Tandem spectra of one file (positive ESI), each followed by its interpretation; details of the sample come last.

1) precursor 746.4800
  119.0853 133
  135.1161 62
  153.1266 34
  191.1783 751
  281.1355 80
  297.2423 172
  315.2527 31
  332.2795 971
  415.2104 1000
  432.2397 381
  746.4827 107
Small ions: 119.0853 C9H11+. Formula candidates: C42H68NO10+ (91% of fragment height). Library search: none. RT 52 s.

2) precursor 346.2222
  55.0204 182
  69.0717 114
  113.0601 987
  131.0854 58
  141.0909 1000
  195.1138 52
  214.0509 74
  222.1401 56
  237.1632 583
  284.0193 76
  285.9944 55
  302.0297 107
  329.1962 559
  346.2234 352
Mass differences fit NH3 to 329.1962. Small ions: 131.0854 C10H11+. Formula: undetermined. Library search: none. RT 53 s.

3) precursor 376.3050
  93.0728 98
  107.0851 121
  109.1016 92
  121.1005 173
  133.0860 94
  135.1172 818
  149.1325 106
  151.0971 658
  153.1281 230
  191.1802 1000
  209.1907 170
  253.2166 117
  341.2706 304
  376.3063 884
Tentative composition C20H42NO5+. RT 53 s.
Peaks: 376.3063 = C20H42NO5+ precursor; 341.2706 = C20H37O4+; 191.1802 = C14H23+; 153.1281 = C10H17O+; 151.0971 = C6H15O4+; 149.1325 = C11H17+; 135.1172 = C10H15+; 121.1005 = C9H13+; 109.1016 = C8H13+; 107.0851 = C8H11+

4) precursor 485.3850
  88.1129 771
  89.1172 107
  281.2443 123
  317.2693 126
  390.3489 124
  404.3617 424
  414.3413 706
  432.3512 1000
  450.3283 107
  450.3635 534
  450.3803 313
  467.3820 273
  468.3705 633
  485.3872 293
Small ions: 88.1129 C5H14N+. Formula: undetermined. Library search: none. RT 53 s.

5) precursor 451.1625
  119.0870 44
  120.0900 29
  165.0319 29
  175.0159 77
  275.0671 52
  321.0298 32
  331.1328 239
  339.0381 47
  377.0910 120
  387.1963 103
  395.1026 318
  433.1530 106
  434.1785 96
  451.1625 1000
Mass differences fit H2O to 433.1530, C4H8 to 395.1026. Formula: undetermined. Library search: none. RT 56 s.

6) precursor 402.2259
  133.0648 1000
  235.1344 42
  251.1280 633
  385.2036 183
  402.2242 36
Tentative composition C23H32NO5+. RT 58 s.
Peaks: 402.2242 = C23H32NO5+ precursor; 385.2036 = C23H29O5+; 251.1280 = C14H19O4+; 235.1344 = C14H19O3+; 133.0648 = C9H9O+

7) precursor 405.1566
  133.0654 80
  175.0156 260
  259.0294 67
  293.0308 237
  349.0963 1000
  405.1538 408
Mass differences fit C4H8 to 349.0963. Formula candidates: C21H26ClN2O4+ (91% of fragment height). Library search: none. RT 58 s.

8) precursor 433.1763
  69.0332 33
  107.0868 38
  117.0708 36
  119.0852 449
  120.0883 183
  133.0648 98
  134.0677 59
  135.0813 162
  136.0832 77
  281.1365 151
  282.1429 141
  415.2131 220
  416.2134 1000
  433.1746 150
Small ions: 135.0813 C9H11O+, 119.0852 C9H11+. Formula: undetermined. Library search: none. RT 58 s.

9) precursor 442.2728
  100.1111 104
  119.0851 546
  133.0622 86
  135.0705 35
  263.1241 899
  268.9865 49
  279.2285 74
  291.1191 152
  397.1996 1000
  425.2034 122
Small ions: 119.0851 C9H11+, 100.1111 C6H14N+. Formula: undetermined. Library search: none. RT 59 s.

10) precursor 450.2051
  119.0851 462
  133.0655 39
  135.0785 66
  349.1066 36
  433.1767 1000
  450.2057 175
Formula candidates: C22H32N3O5S+ (80% of fragment height); C22H29FN3O6+ (86% of fragment height). Assuming C22H32N3O5S+: assigned ions: 433.1767 C22H29N2O5S+, 119.0851 C9H11+. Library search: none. RT 59 s.

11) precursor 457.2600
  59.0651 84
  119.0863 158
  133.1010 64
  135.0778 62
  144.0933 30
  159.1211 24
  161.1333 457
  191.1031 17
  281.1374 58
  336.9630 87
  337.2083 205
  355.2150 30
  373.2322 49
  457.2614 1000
Small ions: 161.1333 C12H17+, 133.1010 C10H13+, 119.0863 C9H11+. Formula: undetermined. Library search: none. RT 59 s.

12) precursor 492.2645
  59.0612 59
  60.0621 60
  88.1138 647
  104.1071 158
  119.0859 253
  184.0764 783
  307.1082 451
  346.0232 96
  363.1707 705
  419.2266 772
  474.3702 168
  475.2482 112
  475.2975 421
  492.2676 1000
Small ions: 119.0859 C9H11+, 104.1071 C5H14NO+, 59.0612 C2H7N2+. Possible markers: 104.1071 (choline). Formula: undetermined. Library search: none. RT 59 s.

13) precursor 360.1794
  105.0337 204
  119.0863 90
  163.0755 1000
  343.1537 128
[M+NH4]+ of C20H22O5; a weak lead is Di(propylene glycol) dibenzoate, CC(COCC(C)OC(=O)c1ccccc1)OC(=O)c1ccccc1 or something close to it. Likely class: Benzene and substituted derivatives. RT 61 s.
Peaks: 343.1537 = C20H23O5+; 163.0755 = C10H11O2+; 119.0863 = C9H11+; 105.0337 = C7H5O+
Chance of each structure for C20H22O5 [M+NH4]+: 0.50 Di(propylene glycol) dibenzoate, CC(COCC(C)OC(=O)c1ccccc1)OC(=O)c1ccccc1; 0.20 2-(2-benzoyloxypropoxy)propyl benzoate, CC(COC(=O)c1ccccc1)OCC(C)OC(=O)c1ccccc1; 0.11 2-(1-benzoyloxypropan-2-yloxy)propyl benzoate, CC(COC(=O)c1ccccc1)OC(C)COC(=O)c1ccccc1; 0.05 3-(3-benzoyloxypropoxy)propyl benzoate, O=C(OCCCOCCCOC(=O)c1ccccc1)c1ccccc1; 0.14 none of these

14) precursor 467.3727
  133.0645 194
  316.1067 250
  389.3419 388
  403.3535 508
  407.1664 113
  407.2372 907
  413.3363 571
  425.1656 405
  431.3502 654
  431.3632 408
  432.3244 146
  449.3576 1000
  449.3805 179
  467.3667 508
Tentative composition C28H51O5+. A better scan would help confirm this. RT 62 s.

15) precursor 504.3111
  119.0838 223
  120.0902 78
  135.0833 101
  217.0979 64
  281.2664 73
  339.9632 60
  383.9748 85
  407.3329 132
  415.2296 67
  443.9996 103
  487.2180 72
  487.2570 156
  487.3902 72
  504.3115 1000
Formula: undetermined. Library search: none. RT 62 s.

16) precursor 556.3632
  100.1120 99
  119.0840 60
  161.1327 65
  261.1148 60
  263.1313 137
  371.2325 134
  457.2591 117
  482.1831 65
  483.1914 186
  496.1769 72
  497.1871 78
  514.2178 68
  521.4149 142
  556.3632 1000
Small ions: 161.1327 C12H17+, 100.1120 C6H14N+. Formula: undetermined. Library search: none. RT 62 s.

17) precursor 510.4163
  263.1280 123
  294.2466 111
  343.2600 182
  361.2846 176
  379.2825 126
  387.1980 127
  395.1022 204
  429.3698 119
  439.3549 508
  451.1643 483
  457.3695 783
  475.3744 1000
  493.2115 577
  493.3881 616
Tentative composition C30H56NO5+. A better scan would help confirm this. RT 64 s.

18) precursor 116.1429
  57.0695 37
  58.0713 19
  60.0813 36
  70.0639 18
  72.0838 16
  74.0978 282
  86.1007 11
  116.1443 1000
Tentative composition C7H18N+. This spectrum alone may not be enough to confirm it. RT 66 s.

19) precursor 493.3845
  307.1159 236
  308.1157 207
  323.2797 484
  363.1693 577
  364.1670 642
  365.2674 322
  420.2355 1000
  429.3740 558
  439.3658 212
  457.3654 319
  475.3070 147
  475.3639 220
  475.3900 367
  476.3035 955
Tentative composition C30H53O5+. A better scan would help confirm this. RT 67 s.

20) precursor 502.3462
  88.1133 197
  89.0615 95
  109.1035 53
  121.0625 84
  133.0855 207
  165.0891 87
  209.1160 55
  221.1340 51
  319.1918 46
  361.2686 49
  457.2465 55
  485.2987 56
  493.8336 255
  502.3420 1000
Small ions: 88.1133 C5H14N+. Formula: undetermined. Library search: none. RT 70 s.

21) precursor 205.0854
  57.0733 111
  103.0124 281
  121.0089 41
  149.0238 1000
The ion is C12H13O3+. RT 71 s.
Peaks: 149.0238 = C8H5O3+
Chance of each structure for C12H14O4 [M+H-H2O]+: 0.30 Diethyl phthalate, CCOC(=O)c1ccccc1C(=O)OCC; 0.06 Monobutyl phthalate, CCCCOC(=O)c1ccccc1C(=O)O; 0.64 none of these

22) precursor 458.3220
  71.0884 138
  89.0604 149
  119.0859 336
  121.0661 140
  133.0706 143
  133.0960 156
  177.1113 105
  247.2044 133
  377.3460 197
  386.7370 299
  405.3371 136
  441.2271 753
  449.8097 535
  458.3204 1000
Small ions: 119.0859 C9H11+, 89.0604 C4H9O2+. Possible markers: 89.0604 (polyethylene glycol unit). Formula: undetermined. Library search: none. RT 72 s.

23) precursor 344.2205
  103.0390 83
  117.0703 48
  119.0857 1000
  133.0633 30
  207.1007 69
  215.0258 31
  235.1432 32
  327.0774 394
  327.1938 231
Tentative composition C21H30NO3+. Another ion of the same compound would help confirm this. RT 74 s.
Peaks: 327.1938 = C21H27O3+; 207.1007 = C12H15O3+; 119.0857 = C9H11+; 117.0703 = C9H9+; 103.0390 = C4H7O3+

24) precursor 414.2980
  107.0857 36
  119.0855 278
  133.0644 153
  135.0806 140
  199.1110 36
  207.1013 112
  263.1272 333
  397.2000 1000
Tentative composition C26H40NO3+. Some main peaks are unassigned, so the spectrum may be mixed. RT 74 s.

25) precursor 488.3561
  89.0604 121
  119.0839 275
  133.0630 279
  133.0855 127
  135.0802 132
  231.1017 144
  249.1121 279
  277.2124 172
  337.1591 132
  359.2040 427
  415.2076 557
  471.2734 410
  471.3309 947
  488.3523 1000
Mass differences fit NH3 to 471.3309. Small ions: 89.0604 C4H9O2+. Formula: undetermined. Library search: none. RT 74 s.

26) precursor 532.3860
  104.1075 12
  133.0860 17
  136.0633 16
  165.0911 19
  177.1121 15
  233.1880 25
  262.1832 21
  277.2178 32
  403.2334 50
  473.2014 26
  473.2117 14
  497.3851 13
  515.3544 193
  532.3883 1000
Likely CC(C)(C)CC(C)(C)c1ccc(OCCOCCOCCOCCOCCOCCOCCO)cc1 (C28H50O8, [M+NH4]+). RT 75 s.
Peaks: 532.3883 = C28H54NO8+ precursor; 515.3544 = C28H51O8+; 403.2334 = C20H35O8+; 277.2178 = C18H29O2+; 165.0911 = C10H13O2+
Chance of each structure for C28H50O8 [M+NH4]+: 0.70 CC(C)(C)CC(C)(C)c1ccc(OCCOCCOCCOCCOCCOCCOCCO)cc1; 0.03 CCCCCC(C)(C)c1ccc(OCCOCCOCCOCCOCCOCCOCCO)cc1; 0.27 none of these

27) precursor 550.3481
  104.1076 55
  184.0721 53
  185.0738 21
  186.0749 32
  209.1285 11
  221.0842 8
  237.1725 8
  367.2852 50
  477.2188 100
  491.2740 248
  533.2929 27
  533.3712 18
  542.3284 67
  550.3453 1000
Mass differences fit C3H9N to 491.2740. Small ions: 104.1076 C5H14NO+. Possible markers: 104.1076 (choline). Formula: undetermined. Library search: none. RT 76 s.

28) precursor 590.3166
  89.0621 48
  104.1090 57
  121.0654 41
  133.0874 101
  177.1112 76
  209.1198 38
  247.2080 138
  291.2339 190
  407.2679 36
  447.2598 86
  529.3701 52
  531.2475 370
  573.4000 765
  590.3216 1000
Tentative composition C30H50NNaO7P+. A better scan would help confirm this. RT 77 s.

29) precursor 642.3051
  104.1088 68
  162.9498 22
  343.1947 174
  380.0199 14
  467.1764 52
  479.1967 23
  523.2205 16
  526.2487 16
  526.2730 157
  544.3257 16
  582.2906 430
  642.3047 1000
Tentative composition C38H44NO8+. Another ion of the same compound would help confirm this. RT 77 s.

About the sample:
Sample origin: Homo sapiens
This injection: clinical group: metabolic syndrome; material: plasma; time: visit 3
Data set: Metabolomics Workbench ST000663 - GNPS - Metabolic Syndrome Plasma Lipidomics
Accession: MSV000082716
